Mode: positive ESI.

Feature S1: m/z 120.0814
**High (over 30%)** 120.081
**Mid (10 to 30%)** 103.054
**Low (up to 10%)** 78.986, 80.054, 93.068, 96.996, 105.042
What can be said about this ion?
Ion formula probably C8H10N+. Retention 33 s.

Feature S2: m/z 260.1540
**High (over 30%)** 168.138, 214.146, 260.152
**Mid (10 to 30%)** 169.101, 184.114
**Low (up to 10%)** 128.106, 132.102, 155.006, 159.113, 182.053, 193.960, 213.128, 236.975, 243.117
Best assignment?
Unknown. Retention 37 s.

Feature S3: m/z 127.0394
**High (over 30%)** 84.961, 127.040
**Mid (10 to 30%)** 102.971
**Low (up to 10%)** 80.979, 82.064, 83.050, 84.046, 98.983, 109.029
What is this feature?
Ion formula probably C6H7O3+. Retention 38 s.

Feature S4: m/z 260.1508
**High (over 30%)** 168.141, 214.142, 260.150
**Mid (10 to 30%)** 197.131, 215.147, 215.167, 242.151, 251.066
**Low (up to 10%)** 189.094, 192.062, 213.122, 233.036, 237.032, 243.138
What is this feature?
Ion formula probably C12H22NO5+. This scan alone may not settle the call. Retention 39 s.

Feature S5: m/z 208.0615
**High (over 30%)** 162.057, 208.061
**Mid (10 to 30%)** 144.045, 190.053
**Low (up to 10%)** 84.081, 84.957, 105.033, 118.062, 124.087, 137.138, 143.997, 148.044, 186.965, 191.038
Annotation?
The ion is C10H10NO4+. This scan alone may not settle the call. Retention 42 s.

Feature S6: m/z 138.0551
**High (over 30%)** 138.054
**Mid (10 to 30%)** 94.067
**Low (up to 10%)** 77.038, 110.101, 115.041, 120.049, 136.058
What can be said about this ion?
The ion is C7H8NO2+. Retention 42 s.

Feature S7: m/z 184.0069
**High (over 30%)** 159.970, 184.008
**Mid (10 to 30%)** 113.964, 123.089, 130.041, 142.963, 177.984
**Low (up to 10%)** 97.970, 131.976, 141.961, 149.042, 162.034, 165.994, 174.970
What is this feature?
Losses from the precursor: C3H6 to 141.961. Retention 43 s.

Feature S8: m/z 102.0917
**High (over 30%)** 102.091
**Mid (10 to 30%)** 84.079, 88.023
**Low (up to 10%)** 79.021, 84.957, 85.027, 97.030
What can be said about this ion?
The ion is C5H12NO+. This scan alone may not settle the call. Retention 47 s.

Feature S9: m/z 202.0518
**High (over 30%)** 122.095 [C6H13NNa+ (loss of SO3)]
**Mid (10 to 30%)** 119.972, 140.106, 202.049 [C6H13NNaO3S+ (precursor)]
**Low (up to 10%)** 123.092, 126.035, 141.055, 147.118, 147.846, 155.982, 166.057, 170.105, 177.958, 179.001
Best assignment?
Tentatively Cyclamate, O=S(=O)(O)NC1CCCCC1 (C6H13NO3S, [M+Na]+). Likely class: Organic sulfuric acids and derivatives. This scan alone may not settle the call. Confidence 0.69. Retention 51 s.
Candidates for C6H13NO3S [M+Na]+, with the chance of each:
Cyclamate, O=S(=O)(O)NC1CCCCC1, p=0.69
not listed, p=0.31

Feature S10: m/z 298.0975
**High (over 30%)** 136.061 [C5H6N5+]
**Mid (10 to 30%)** 183.142, 240.866, 298.094 [C11H16N5O3S+ (precursor)]
**Low (up to 10%)** 83.087 [C6H11+], 117.929, 163.027, 171.116, 202.031, 209.133, 222.937, 255.205, 256.021, 282.061
Annotation?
Likely formula C11H15N5O3S ([M+H]+, ion C11H16N5O3S+). This scan alone may not settle the call. Confidence 0.78. Retention 63 s.
Candidates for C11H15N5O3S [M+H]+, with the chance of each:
5'-methylthioadenosine, CSCC1OC(n2cnc3c(N)ncnc32)C(O)C1O, p=0.21
CSC1C(O)C(CO)OC1n1cnc2c(N)ncnc21, p=0.06
not listed, p=0.73

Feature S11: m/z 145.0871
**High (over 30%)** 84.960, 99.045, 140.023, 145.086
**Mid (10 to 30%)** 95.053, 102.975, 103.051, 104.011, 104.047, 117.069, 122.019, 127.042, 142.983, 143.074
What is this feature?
Ion formula probably C7H13O3+. This scan alone may not settle the call. Retention 77 s.

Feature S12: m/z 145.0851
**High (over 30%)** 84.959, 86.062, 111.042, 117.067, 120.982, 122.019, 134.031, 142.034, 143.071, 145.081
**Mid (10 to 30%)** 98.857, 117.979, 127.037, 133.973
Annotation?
Ion formula probably C7H13O3+. This scan alone may not settle the call. Retention 78 s.

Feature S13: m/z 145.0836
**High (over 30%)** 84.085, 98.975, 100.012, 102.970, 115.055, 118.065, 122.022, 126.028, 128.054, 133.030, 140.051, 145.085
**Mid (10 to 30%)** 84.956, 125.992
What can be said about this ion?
Unassigned. Retention 81 s.

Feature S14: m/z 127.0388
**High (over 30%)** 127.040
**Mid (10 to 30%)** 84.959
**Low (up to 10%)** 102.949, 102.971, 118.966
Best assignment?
Ion formula probably C6H7O3+. Retention 83 s.

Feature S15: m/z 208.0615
**High (over 30%)** 162.055 [C9H8NO2+ (loss of CH2O2)], 208.060 [C10H10NO4+ (precursor)]
**Mid (10 to 30%)** 163.059
**Low (up to 10%)** 84.961, 134.059, 144.043 [C9H6NO+ (loss of CH2O2 + H2O)], 162.009
Which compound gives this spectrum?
Likely formula C10H9NO4 ([M+H]+, ion C10H10NO4+). Confidence 0.89. Retention 88 s.

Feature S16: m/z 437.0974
**High (over 30%)** 230.044
**Mid (10 to 30%)** 162.051, 202.020, 208.026, 246.033, 248.055, 256.058 [C12H11NNaO4+]
**Low (up to 10%)** 163.074 [C8H12NaO2+], 208.058 [C8H11NNaO4+], 282.033, 293.066 [C14H13O7+], 322.036, 326.650, 393.134
What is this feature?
Ion formula probably C20H18N2NaO8+. This scan alone may not settle the call. Confidence 0.87. Retention 91 s.

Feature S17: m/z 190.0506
**High (over 30%)** 162.055 [C9H8NO2+ (loss of CO)]
**Mid (10 to 30%)** 144.045 [C9H6NO+ (loss of CH2O2)], 163.059
**Low (up to 10%)** 121.043, 129.020, 129.033 [C9H5O+ (loss of CH3NO2)], 134.058, 148.036, 166.095, 166.981, 171.069, 172.034, 182.995, 184.929
Annotation?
Likely formula C10H7NO3 ([M+H]+, ion C10H8NO3+). This scan alone may not settle the call. Confidence 0.79. Retention 93 s.
Candidates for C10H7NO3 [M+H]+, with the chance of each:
Kynurenic acid, O=C(O)c1cc(=O)c2ccccc2[nH]1, p=0.12
not listed, p=0.88

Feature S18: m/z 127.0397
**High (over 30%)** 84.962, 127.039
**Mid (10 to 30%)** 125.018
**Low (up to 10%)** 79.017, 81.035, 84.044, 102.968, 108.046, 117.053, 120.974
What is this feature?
Ion formula probably C6H7O3+. Retention 106 s.

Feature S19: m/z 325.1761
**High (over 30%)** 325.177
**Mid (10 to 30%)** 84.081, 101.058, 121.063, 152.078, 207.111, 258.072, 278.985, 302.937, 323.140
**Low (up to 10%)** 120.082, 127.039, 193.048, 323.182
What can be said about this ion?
Ion formula probably C16H25N2O5+. The call may need more than this one scan. Retention 111 s.

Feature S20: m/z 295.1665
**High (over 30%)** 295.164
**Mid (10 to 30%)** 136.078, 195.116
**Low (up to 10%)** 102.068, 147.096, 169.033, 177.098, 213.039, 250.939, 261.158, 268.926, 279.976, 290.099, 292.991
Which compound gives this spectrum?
The ion is C15H23N2O4+. This scan alone may not settle the call. Retention 116 s.

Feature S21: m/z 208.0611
**High (over 30%)** 162.055 [C9H8NO2+ (loss of CH2O2)], 208.061 [C10H10NO4+ (precursor)]
**Mid (10 to 30%)** 134.059 [C8H8NO+ (loss of C2H2O3)]
**Low (up to 10%)** 84.961, 105.028, 119.051, 144.049, 152.024, 163.057, 166.104, 171.994, 184.992, 190.050 [C10H8NO3+ (loss of H2O)], 199.026
Identity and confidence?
Likely formula C10H9NO4 ([M+H]+, ion C10H10NO4+). Likely class: Indoles and derivatives. This scan alone may not settle the call. Confidence 0.91. Retention 118 s.
Candidates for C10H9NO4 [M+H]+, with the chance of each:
2-(7-hydroxy-2-oxo-1,3-dihydroindol-3-yl)acetic acid, O=C(O)CC1C(=O)Nc2c(O)cccc21, p=0.12
2-(6-hydroxy-2-oxo-1,3-dihydroindol-3-yl)acetic acid, O=C(O)CC1C(=O)Nc2cc(O)ccc21, p=0.04
2-(5-hydroxy-2-oxo-1,3-dihydroindol-3-yl)acetic acid, O=C(O)CC1C(=O)Nc2ccc(O)cc21 (in silico), p=0.03
not listed, p=0.81

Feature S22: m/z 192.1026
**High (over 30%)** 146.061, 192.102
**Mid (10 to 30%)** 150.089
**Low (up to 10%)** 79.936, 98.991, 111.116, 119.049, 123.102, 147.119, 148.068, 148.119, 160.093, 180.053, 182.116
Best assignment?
Ion formula probably C11H14NO2+. Retention 124 s.

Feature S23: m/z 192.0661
**High (over 30%)** 146.060 [C9H8NO+ (loss of CH2O2)], 192.067 [C10H10NO3+ (precursor)]
**Low (up to 10%)** 116.966, 117.058, 128.052, 130.001, 132.045, 133.026, 146.986, 147.064, 167.978, 168.027, 170.979
What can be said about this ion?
Likely formula C10H9NO3 ([M+H]+, ion C10H10NO3+). This scan alone may not settle the call. Confidence 0.92. Retention 124 s.
Candidates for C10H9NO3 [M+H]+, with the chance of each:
5-hydroxyindole-3-acetic acid, O=C(O)Cc1c[nH]c2ccc(O)cc12, p=0.46
(2-oxo-2,3-dihydro-1H-indol-3-yl)acetic acid, O=C(O)CC1C(O)=Nc2ccccc21, p=0.04
not listed, p=0.50

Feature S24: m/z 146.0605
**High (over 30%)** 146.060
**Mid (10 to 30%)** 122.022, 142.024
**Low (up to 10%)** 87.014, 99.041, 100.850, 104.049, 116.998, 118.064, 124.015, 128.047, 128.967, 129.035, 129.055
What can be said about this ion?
The ion is C9H8NO+. Retention 126 s.

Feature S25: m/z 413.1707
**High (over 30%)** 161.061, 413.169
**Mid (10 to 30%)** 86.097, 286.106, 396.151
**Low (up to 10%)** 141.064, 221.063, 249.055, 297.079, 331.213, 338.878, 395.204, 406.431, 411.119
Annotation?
Ion formula probably C22H25N2O6+. Retention 128 s.

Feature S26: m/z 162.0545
**High (over 30%)** 162.056 [C9H8NO2+ (precursor)]
**Mid (10 to 30%)** 144.044 [C9H6NO+ (loss of H2O)]
**Low (up to 10%)** 116.049 [C8H6N+ (loss of CH2O2)], 117.048, 119.019, 127.042, 143.066, 145.048, 145.075, 148.031, 156.980
Which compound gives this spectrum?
Likely formula C9H7NO2 ([M+H]+, ion C9H8NO2+). This scan alone may not settle the call. Confidence 0.74. Retention 128 s.
Candidates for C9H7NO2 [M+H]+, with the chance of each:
2,8-Quinolinediol, O=c1ccc2cccc(O)c2[nH]1, p=0.16
1,5-isoquinolinediol, O=c1[nH]ccc2c(O)cccc12, p=0.04
quinoline-2,6-diol, Oc1ccc2nc(O)ccc2c1, p=0.03
not listed, p=0.77

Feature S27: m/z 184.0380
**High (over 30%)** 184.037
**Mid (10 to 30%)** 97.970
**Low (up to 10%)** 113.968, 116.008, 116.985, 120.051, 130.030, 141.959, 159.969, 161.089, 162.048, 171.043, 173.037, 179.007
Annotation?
Ion formula probably C9H7NNaO2+. Another ion of the same compound would help confirm this. Retention 130 s.

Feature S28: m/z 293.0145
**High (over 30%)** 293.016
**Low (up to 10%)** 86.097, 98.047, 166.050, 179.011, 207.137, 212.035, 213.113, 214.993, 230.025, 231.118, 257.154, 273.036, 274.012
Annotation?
Ion formula probably C9H10N4NaO2S2+. This scan alone may not settle the call. Retention 134 s.

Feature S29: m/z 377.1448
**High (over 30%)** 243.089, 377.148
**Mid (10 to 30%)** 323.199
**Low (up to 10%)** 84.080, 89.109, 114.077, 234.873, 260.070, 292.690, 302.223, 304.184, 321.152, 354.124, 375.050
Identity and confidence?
The ion is C17H21N4O6+. This scan alone may not settle the call. Retention 138 s.

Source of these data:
Organism or sample type: Homo sapiens
MS platform: impact
Time: day 0
Method: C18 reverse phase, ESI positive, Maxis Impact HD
Clinical group: healthy
Material: feces
Extract: ethanol-water (9:1)
Data set: Malawi Legume Study
